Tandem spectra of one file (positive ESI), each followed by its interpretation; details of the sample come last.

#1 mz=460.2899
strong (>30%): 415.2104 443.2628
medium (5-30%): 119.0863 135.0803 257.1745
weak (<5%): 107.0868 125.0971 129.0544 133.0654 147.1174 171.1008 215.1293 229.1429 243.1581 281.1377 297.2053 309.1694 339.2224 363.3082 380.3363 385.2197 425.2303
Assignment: Precursor loses NH3 to 443.2628. Small ions: 119.0863 C9H11+. tR 0.9 min.

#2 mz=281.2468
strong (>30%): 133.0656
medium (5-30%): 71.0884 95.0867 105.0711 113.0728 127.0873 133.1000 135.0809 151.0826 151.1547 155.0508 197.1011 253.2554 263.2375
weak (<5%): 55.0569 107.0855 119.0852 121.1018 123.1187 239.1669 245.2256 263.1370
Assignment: Ranked ion formulas (unconfirmed): C18H33O2+ 0.90. The first would be C18H32O2 as [M+H]+. Assuming C18H33O2+: peaks explained: 263.2375 C18H31O+, 245.2256 C18H29+, 135.0809 C9H11O+, 133.1000 C10H13+, 107.0855 C8H11+, 105.0711 C8H9+, 95.0867 C7H11+. Precursor loses H2O to 263.2375. tR 0.9 min.

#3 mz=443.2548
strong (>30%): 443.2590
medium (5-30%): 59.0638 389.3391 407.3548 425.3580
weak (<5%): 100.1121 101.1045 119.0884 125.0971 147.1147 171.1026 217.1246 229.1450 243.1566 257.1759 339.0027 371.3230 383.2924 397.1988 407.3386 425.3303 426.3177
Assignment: Small ions: 125.0971 C8H13O+, 100.1121 C6H14N+. tR 0.9 min.

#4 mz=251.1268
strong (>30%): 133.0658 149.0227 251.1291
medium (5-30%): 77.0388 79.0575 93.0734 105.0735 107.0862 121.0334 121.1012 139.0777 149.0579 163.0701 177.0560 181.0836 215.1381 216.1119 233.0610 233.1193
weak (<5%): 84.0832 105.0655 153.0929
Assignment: Ion C14H19O4+, likely [M+H]+ of C14H18O4; structure open. Class: Benzene and substituted derivatives. A better scan would help confirm this. tR 1.0 min.
Annotated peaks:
  77.0388 = C6H5+ (C8H14O4 lost)
  107.0862 = C8H11+ (C6H8O4 lost)
  121.1012 = C9H13+ (C5H6O4 lost)
  133.0658 = C9H9O+ (C5H10O3 lost)
  149.0227 = C8H5O3+ (C6H14O lost)
  177.0560 = C10H9O3+ (C4H10O lost)
  251.1291 = precursor

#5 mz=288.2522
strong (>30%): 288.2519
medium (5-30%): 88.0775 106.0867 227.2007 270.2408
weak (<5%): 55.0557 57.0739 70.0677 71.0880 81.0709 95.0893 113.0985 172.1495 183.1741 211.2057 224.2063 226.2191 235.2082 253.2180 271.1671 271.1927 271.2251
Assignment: Likely Lauryl diethanolamide, CCCCCCCCCCCC(=O)N(CCO)CCO or a close isomer (C16H33NO3, [M+H]+). Class: Fatty Acyls. tR 1.0 min.
Chance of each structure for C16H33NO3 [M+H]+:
  Lauryl diethanolamide, CCCCCCCCCCCC(=O)N(CCO)CCO (88%)
  none of these (12%)
Annotated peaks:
  81.0709 = C6H9+
  106.0867 = C4H12NO2+ (C12H22O lost)
  211.2057 = C14H27O+ (C2H7NO2 lost)
  227.2007 = C14H27O2+ (C2H7NO lost)
  253.2180 = C16H29O2+ (H2O + NH3 lost)
  270.2408 = C16H32NO2+ (H2O lost)
  271.2251 = C16H31O3+ (NH3 lost)
  288.2519 = precursor

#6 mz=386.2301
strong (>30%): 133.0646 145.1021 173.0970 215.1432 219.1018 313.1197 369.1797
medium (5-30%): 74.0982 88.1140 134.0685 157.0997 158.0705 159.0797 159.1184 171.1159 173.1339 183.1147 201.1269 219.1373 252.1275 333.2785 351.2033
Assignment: Small ions: 145.1021 C11H13+. tR 1.0 min.

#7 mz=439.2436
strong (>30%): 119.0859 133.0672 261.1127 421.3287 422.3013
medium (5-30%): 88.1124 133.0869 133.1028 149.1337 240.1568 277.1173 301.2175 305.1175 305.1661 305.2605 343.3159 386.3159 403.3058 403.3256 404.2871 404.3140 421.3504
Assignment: Small ions: 149.1337 C11H17+, 119.0859 C9H11+, 88.1124 C5H14N+. tR 1.0 min.

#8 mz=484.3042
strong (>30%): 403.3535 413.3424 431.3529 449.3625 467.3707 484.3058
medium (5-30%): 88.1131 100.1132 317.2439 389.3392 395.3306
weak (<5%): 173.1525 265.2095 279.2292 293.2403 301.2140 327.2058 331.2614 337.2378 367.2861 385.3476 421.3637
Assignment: Small ions: 100.1132 C6H14N+, 88.1131 C5H14N+. tR 1.0 min.

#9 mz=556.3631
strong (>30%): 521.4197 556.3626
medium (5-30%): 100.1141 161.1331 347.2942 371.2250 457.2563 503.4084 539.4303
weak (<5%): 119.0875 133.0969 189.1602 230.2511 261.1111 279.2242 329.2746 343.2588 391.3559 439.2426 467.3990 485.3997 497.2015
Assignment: Tentative composition C33H50NO6+. The call may need more than this one scan. tR 1.0 min.

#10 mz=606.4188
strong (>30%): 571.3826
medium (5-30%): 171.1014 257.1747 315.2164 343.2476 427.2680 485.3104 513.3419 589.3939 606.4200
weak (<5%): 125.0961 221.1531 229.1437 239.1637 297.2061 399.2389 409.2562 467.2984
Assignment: Ion C31H60NO10+, likely [M+NH4]+ of C31H56O10; structure open. tR 1.0 min.
Annotated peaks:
  171.1014 = C9H15O3+
  229.1437 = C12H21O4+
  257.1747 = C14H25O4+
  315.2164 = C17H31O5+
  343.2476 = C19H35O5+
  513.3419 = C28H49O8+ (C3H11NO2 lost)
  571.3826 = C31H55O9+ (H2O + NH3 lost)
  589.3939 = C31H57O10+ (NH3 lost)
  606.4200 = precursor

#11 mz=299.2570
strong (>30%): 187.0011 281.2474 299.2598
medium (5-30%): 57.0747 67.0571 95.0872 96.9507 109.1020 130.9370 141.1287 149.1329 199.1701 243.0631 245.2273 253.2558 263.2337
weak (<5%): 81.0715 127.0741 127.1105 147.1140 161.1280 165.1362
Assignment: Composition C18H35O3+; not identified further. A better scan would help confirm this. tR 1.0 min.

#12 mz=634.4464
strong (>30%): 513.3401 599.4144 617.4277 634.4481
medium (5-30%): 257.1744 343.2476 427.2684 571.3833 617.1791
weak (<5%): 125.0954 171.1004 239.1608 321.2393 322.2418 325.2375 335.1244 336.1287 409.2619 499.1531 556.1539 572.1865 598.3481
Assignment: Ion C33H64NO10+, likely [M+NH4]+ of C33H60O10; structure open. tR 1.0 min.
Chance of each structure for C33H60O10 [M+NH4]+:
  CC(C)(CO)COC(=O)CCCCCCCC(=O)OCC(C)(C)COC(=O)CCCCCCCC(=O)OCC(C)(C)CO (in silico) (17%)
  none of these (83%)
Annotated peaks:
  171.1004 = C9H15O3+
  257.1744 = C14H25O4+
  343.2476 = C19H35O5+
  571.3833 = C31H55O9+ (C2H9NO lost)
  599.4144 = C33H59O9+ (H2O + NH3 lost)
  617.4277 = C33H61O10+ (NH3 lost)
  634.4481 = precursor

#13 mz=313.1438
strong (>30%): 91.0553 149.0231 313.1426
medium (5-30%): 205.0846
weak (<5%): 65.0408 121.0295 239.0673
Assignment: Likely Benzyl butyl phthalate, CCCCOC(=O)c1ccccc1C(=O)OCc1ccccc1 or a close isomer (C19H20O4, [M+H]+). Class: Benzene and substituted derivatives. tR 1.0 min.
Chance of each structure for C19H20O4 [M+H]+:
  Benzyl butyl phthalate, CCCCOC(=O)c1ccccc1C(=O)OCc1ccccc1 (45%)
  none of these (55%)
Annotated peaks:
  91.0553 = C7H7+
  149.0231 = C8H5O3+ (C11H16O lost)
  205.0846 = C12H13O3+ (C7H8O lost)
  313.1426 = precursor

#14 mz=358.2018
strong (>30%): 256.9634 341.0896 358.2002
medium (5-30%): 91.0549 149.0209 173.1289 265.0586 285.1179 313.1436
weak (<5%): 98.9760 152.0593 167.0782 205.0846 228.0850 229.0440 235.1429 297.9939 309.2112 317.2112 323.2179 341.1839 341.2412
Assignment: Precursor loses C2H7N to 313.1436. Small ions: 91.0549 C7H7+. tR 1.1 min.

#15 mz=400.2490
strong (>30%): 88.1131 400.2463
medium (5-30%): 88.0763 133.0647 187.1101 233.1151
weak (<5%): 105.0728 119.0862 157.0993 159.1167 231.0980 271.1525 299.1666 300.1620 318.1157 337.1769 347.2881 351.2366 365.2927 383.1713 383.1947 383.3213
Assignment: Small ions: 88.1131 C5H14N+, 88.0763 C4H10NO+. tR 1.1 min.

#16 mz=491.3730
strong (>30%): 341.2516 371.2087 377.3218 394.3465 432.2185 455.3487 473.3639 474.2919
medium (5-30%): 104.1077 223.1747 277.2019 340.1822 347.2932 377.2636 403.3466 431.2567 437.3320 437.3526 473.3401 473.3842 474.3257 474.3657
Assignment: Tentative composition C30H51O5+. tR 1.1 min.

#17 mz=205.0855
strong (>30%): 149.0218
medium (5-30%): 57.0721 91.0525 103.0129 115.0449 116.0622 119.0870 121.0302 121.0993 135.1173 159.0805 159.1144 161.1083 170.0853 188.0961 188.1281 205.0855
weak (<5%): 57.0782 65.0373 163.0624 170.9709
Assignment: Composition C12H13O3+; not identified further. Some main peaks are unassigned, so the spectrum may be mixed. tR 1.1 min.

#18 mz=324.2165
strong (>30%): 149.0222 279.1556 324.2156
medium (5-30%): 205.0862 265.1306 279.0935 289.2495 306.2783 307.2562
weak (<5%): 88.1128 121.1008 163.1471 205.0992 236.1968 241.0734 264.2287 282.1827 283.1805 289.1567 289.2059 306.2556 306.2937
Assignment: Tentative composition C18H30NO4+. The call may need more than this one scan. tR 1.1 min.

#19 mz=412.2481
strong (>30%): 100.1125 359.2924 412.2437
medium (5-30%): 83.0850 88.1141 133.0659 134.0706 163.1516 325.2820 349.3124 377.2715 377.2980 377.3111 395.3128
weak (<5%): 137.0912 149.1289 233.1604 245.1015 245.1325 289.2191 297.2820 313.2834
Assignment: Small ions: 100.1125 C6H14N+, 83.0850 C6H11+. tR 1.1 min.

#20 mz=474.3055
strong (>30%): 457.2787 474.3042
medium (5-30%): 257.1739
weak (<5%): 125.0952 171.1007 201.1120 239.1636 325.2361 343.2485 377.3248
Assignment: Ranked ion formulas (unconfirmed): C24H44NO8+ 0.84. The first would be C24H40O8 as [M+NH4]+. Assuming C24H44NO8+: peaks explained: 457.2787 C24H41O8+, 257.1739 C14H25O4+, 171.1007 C9H15O3+. Precursor loses NH3 to 457.2787. tR 1.1 min.

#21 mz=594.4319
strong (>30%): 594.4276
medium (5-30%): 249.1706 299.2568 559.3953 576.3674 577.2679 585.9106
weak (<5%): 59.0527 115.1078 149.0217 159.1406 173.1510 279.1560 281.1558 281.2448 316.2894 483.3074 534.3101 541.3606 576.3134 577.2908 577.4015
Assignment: Precursor loses H2O + NH3 to 559.3953. tR 1.1 min.

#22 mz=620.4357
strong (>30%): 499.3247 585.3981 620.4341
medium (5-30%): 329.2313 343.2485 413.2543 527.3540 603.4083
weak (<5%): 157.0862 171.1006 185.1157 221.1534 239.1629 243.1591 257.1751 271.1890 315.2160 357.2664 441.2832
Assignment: Precursor loses NH3 to 603.4083, H2O + NH3 to 585.3981. tR 1.1 min.

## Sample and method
Organism: Homo sapiens
Study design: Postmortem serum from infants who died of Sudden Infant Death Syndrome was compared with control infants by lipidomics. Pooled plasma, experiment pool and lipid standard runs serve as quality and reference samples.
Clinical group: Sudden Infant Death Syndrome
Method: positive mode
Material: postmortem serum
Data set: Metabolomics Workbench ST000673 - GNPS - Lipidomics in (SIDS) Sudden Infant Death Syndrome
